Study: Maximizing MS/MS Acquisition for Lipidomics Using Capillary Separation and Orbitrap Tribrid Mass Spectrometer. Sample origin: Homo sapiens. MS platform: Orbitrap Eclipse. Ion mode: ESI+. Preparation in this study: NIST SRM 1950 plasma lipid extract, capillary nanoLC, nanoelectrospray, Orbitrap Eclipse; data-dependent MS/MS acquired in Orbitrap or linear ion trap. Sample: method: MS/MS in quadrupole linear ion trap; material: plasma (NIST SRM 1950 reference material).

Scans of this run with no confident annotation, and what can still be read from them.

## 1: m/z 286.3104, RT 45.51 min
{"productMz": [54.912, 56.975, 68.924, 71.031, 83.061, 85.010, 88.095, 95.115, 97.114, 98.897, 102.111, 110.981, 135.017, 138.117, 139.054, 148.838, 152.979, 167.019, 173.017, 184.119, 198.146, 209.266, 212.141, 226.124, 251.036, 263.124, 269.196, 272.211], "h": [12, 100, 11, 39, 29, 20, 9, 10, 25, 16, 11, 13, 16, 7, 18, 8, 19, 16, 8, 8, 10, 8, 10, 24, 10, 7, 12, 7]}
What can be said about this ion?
Tentative composition C18H40NO+. Much of the strong signal is not assigned to this ion.

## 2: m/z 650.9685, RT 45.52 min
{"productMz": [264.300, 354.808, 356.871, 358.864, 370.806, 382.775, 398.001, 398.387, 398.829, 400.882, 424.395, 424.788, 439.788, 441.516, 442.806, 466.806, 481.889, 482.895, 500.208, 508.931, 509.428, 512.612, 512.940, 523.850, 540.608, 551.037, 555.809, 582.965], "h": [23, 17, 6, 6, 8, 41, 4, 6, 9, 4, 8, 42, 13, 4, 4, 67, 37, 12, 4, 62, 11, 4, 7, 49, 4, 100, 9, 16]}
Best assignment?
Likely inorganic or metal-containing ion. Estimated probability 0.65.

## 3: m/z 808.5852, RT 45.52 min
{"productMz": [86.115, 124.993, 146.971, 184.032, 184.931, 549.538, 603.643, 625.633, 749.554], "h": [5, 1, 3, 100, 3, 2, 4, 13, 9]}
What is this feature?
Tentative composition C46H83NO8P+.
